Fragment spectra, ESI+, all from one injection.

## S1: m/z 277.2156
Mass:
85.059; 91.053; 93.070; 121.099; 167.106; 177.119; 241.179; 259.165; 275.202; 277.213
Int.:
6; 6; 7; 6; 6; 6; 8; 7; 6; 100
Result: Best ion formula, uncertain: C18H29O2+. Retention 276 s.

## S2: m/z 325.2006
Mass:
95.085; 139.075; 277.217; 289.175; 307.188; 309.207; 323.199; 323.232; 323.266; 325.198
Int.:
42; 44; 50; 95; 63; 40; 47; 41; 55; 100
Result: Best ion formula, uncertain: C18H29O5+. This scan alone may not settle the call. Much of the strong signal is not assigned to this ion. Retention 273 s.

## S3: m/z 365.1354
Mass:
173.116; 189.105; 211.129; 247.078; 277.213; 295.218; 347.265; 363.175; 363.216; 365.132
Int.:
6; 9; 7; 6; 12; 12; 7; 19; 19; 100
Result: Best ion formula, uncertain: C20H22NaO5+. Another ion of the same compound would help confirm this. Retention 262 s.

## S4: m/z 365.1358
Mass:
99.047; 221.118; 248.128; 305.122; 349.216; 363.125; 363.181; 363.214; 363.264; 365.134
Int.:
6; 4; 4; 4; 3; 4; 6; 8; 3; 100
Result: Composition C20H22NaO5+; not identified further. Another ion of the same compound would help confirm this. Retention 257 s.

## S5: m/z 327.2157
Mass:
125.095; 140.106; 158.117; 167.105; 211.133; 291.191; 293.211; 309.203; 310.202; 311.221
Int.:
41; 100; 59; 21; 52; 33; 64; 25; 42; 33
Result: Best ion formula, uncertain: C18H31O5+. This scan alone may not settle the call. Much of the strong signal is not assigned to this ion. Retention 265 s.

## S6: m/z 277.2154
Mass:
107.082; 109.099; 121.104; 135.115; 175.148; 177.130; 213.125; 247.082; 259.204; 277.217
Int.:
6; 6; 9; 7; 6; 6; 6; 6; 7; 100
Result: Best ion formula, uncertain: C18H29O2+. Retention 273 s.

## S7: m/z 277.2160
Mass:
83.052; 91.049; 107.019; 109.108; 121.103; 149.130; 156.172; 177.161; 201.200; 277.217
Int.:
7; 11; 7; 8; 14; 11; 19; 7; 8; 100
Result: Best ion formula, uncertain: C18H29O2+. This scan alone may not settle the call. Retention 264 s.

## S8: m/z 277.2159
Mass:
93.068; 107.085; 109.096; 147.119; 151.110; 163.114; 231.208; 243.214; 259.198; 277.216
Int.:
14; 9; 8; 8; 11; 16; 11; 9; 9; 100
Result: Best ion formula, uncertain: C18H29O2+. Retention 300 s.

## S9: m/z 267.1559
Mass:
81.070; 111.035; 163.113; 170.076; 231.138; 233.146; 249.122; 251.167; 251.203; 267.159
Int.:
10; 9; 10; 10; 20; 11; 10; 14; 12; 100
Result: Best ion formula, uncertain: C15H23O4+. This scan alone may not settle the call. Retention 269 s.

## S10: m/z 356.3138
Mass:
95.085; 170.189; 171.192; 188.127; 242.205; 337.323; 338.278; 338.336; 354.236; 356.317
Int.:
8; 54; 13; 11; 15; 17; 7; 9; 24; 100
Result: Best ion formula, uncertain: C21H42NO3+. Retention 271 s.

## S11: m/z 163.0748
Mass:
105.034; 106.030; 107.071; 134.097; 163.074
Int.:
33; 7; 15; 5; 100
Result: C10H11O2+; most likely C10H10O2 as [M+H]+. No structure assigned. Confidence 0.83. Retention 299 s.
Assigned peaks: 105.034: C7H5O+; 163.074: C10H11O2+ precursor
Ranked candidates for C10H10O2 [M+H]+: Benzoylacetone, CC(=O)CC(=O)c1ccccc1 0.30; Allyl benzoate, C=CCOC(=O)c1ccccc1 0.11; [6-(2-methoxyethenyl)cyclohexa-2,4-dien-1-ylidene]methanone, COC=CC1C=CC=CC1=C=O 0.08; none of these 0.51

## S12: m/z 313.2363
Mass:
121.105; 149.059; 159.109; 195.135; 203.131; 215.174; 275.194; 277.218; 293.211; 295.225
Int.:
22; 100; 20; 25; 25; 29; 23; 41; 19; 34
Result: Best ion formula, uncertain: C18H33O4+. Retention 301 s.

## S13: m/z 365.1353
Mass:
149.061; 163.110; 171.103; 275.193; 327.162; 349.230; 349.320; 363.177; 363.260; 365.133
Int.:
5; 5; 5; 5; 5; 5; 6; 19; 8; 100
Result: Composition C20H22NaO5+; not identified further. Another ion of the same compound would help confirm this. Retention 271 s.

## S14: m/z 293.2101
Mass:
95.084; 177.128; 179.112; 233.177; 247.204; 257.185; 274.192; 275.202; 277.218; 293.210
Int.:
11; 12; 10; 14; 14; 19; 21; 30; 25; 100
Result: Composition C18H29O3+; not identified further. Retention 258 s.

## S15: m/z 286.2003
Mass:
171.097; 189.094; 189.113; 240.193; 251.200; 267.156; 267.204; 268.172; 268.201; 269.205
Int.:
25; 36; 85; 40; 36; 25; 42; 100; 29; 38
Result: Best ion formula, uncertain: C15H28NO4+. This scan alone may not settle the call. Much of the strong signal is not assigned to this ion. Retention 291 s.

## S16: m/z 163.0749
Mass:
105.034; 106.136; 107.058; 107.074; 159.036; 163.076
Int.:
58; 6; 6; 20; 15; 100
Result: C10H11O2+; most likely C10H10O2 as [M+H]+. No structure assigned. Confidence 0.85. Retention 296 s.
Assigned peaks: 105.034: C7H5O+; 163.076: C10H11O2+ precursor
Ranked candidates for C10H10O2 [M+H]+: Benzoylacetone, CC(=O)CC(=O)c1ccccc1 0.30; Allyl benzoate, C=CCOC(=O)c1ccccc1 0.12; [6-(2-methoxyethenyl)cyclohexa-2,4-dien-1-ylidene]methanone, COC=CC1C=CC=CC1=C=O 0.08; none of these 0.50

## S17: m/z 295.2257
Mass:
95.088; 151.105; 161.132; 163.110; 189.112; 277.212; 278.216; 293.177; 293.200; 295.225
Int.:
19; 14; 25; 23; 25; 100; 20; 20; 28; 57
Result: Best ion formula, uncertain: C18H31O3+. Retention 261 s.

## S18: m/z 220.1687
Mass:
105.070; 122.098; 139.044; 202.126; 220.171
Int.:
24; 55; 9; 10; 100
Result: Tentatively Phenylethylamide 219.2, CCCCCC(=O)NCCc1ccccc1 (C14H21NO, [M+H]+). Confidence 0.65. Retention 288 s.
Assigned peaks: 105.070: C8H9+; 122.098: C8H12N+; 220.171: C14H22NO+ precursor
Ranked candidates for C14H21NO [M+H]+: Phenylethylamide 219.2, CCCCCC(=O)NCCc1ccccc1 0.65; 3,3-dimethyl-N-(2-phenylethyl)butanamide, CC(C)(C)CC(=O)NCCc1ccccc1 0.03; none of these 0.32

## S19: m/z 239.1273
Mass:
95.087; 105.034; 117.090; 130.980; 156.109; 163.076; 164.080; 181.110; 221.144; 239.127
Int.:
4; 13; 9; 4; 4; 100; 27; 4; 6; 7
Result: C13H19O4+; most likely C13H18O4 as [M+H]+. No structure assigned. Likely class: Benzene and substituted derivatives. This scan alone may not settle the call. Confidence 0.93. Retention 286 s.
Assigned peaks: 95.087: C7H11+; 105.034: C7H5O+; 117.090: C6H13O2+; 163.076: C10H11O2+; 239.127: C13H19O4+ precursor
Ranked candidates for C13H18O4 [M+H]+: 1-(2-hydroxypropoxy)propan-2-yl benzoate, CC(O)COCC(C)OC(=O)c1ccccc1 0.17; 1-(1-hydroxypropan-2-yloxy)propan-2-yl benzoate, CC(CO)OCC(C)OC(=O)c1ccccc1 0.08; 2-(2-hydroxypropoxy)propyl benzoate, CC(O)COC(C)COC(=O)c1ccccc1 0.08; 3-(3-hydroxypropoxy)propyl benzoate, O=C(OCCCOCCCO)c1ccccc1 0.05; 2-(1-hydroxypropan-2-yloxy)propyl benzoate, CC(CO)OC(C)COC(=O)c1ccccc1 0.04; none of these 0.58

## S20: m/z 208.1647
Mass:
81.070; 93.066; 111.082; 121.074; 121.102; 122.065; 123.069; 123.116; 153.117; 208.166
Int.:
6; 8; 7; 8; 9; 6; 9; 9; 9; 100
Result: Best ion formula, uncertain: C11H23NNaO+. Another ion of the same compound would help confirm this. Retention 283 s.

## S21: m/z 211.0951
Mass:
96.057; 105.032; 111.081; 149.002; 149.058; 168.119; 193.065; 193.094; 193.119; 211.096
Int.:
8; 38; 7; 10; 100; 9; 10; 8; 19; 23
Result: C11H15O4+; most likely C11H14O4 as [M+H]+. No structure assigned. This scan alone may not settle the call. Confidence 0.82. Retention 295 s.
Assigned peaks: 105.032: C7H5O+; 111.081: C7H11O+; 149.058: C9H9O2+; 211.096: C11H15O4+ precursor
Ranked candidates for C11H14O4 [M+H]+: 2-(2-Hydroxyethoxy)ethyl benzoate, O=C(OCCOCCO)c1ccccc1 0.22; 2-(methoxymethoxy)ethyl benzoate, COCOCCOC(=O)c1ccccc1 0.04; none of these 0.74

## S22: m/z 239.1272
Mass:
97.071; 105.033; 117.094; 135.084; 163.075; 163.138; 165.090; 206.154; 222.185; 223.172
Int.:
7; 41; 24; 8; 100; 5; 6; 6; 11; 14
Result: C13H19O4+; most likely C13H18O4 as [M+H]+. No structure assigned. Likely class: Benzene and substituted derivatives. This scan alone may not settle the call. Confidence 0.93. Retention 300 s.
Assigned peaks: 105.033: C7H5O+; 163.075: C10H11O2+; 165.090: C10H13O2+
Ranked candidates for C13H18O4 [M+H]+: 1-(2-hydroxypropoxy)propan-2-yl benzoate, CC(O)COCC(C)OC(=O)c1ccccc1 0.30; 3-(3-hydroxypropoxy)propyl benzoate, O=C(OCCCOCCCO)c1ccccc1 0.11; 2-(2-hydroxypropoxy)propyl benzoate, CC(O)COC(C)COC(=O)c1ccccc1 0.05; 1-(1-hydroxypropan-2-yloxy)propan-2-yl benzoate, CC(CO)OCC(C)OC(=O)c1ccccc1 0.05; 2-(1-hydroxypropan-2-yloxy)propyl benzoate, CC(CO)OC(C)COC(=O)c1ccccc1 0.03; none of these 0.46

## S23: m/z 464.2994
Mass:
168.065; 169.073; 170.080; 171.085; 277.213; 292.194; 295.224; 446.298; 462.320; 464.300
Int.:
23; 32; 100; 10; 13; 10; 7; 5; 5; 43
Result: Best ion formula, uncertain: C26H42NO6+. Confidence 0.61. Retention 272 s.
Assigned peaks: 168.065: C8H10NO3+; 170.080: C8H12NO3+; 277.213: C18H29O2+; 292.194: C17H26NO3+; 295.224: C18H31O3+; 464.300: C26H42NO6+ precursor

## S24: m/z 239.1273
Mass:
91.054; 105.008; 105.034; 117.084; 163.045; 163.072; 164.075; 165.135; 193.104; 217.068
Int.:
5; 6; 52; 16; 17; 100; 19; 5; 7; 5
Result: Composition C13H19O4+; not identified further. This scan alone may not settle the call. Much of the strong signal is not assigned to this ion. Retention 276 s.

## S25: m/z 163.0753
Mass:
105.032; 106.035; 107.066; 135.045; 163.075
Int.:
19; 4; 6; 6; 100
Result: C10H11O2+; most likely C10H10O2 as [M+H]+. No structure assigned. Retention 298 s.

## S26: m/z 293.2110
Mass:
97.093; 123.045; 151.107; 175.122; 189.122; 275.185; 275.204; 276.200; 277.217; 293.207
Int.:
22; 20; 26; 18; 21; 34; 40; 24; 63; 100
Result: Formula: undetermined. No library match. Retention 259 s.

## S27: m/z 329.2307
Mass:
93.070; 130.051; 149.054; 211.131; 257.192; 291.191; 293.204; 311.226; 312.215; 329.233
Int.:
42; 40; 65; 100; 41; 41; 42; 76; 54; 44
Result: Best ion formula, uncertain: C18H33O5+. Much of the strong signal is not assigned to this ion. Retention 295 s.

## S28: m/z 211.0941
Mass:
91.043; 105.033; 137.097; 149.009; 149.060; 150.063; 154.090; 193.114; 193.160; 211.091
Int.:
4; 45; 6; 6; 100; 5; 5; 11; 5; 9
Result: C11H15O4+; most likely C11H14O4 as [M+H]+. No structure assigned. This scan alone may not settle the call. Confidence 0.82. Retention 254 s.
Assigned peaks: 105.033: C7H5O+; 137.097: C9H13O+; 149.060: C9H9O2+
Ranked candidates for C11H14O4 [M+H]+: 2-(2-Hydroxyethoxy)ethyl benzoate, O=C(OCCOCCO)c1ccccc1 0.22; 2-(methoxymethoxy)ethyl benzoate, COCOCCOC(=O)c1ccccc1 0.04; none of these 0.74

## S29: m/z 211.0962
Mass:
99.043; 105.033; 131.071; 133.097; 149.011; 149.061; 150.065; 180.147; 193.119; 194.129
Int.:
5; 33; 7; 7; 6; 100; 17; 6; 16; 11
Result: [M+H]+ of C11H14O4, probably 2-(2-Hydroxyethoxy)ethyl benzoate, O=C(OCCOCCO)c1ccccc1. Likely class: Benzene and substituted derivatives. This scan alone may not settle the call. Confidence 0.76. Retention 259 s.
Assigned peaks: 99.043: C5H7O2+; 105.033: C7H5O+ benzoyl; 131.071: C6H11O3+; 149.061: C9H9O2+ (*CCOC(=O)c1ccccc1)
Ranked candidates for C11H14O4 [M+H]+: 2-(2-Hydroxyethoxy)ethyl benzoate, O=C(OCCOCCO)c1ccccc1 0.76; none of these 0.24

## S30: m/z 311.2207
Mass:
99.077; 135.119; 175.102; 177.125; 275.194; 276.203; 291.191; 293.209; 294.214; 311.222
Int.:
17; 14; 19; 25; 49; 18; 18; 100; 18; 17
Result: C18H31O4+; most likely C18H30O4 as [M+H]+. No structure assigned. Retention 298 s.

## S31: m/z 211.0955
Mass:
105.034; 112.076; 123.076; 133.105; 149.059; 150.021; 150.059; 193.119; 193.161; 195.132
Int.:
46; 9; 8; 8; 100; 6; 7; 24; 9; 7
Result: C11H15O4+; most likely C11H14O4 as [M+H]+. No structure assigned. This scan alone may not settle the call. Confidence 0.82. Retention 255 s.
Assigned peaks: 105.034: C7H5O+; 149.059: C9H9O2+
Ranked candidates for C11H14O4 [M+H]+: 2-(2-Hydroxyethoxy)ethyl benzoate, O=C(OCCOCCO)c1ccccc1 0.22; 2-(methoxymethoxy)ethyl benzoate, COCOCCOC(=O)c1ccccc1 0.04; none of these 0.74

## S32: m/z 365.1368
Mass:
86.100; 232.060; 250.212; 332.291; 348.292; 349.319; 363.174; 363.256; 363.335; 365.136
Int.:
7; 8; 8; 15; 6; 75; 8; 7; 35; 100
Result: Composition C20H22NaO5+; not identified further. Another ion of the same compound would help confirm this. Retention 276 s.

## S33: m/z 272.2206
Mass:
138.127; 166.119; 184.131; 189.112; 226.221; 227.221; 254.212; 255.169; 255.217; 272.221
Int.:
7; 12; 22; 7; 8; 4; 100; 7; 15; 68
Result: C15H30NO3+; most likely C15H29NO3 as [M+H]+. No structure assigned. Confidence 0.81. Retention 266 s.
Assigned peaks: 138.127: C9H16N+; 254.212: C15H28NO2+; 272.221: C15H30NO3+ precursor

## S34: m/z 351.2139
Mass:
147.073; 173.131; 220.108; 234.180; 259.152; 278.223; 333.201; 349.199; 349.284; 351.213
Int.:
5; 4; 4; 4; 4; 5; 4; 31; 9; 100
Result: Best ion formula, uncertain: C20H31O5+. This scan alone may not settle the call. Retention 258 s.

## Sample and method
Source: Homo sapiens
Mass spectrometer: maXis
Study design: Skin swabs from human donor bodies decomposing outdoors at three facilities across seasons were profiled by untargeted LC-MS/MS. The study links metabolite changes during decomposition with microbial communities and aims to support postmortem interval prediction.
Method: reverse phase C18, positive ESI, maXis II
Treatment: decomposition of donor body outdoors
Extract: 80% methanol
Material: skin swab
Clinical group: deceased
Project: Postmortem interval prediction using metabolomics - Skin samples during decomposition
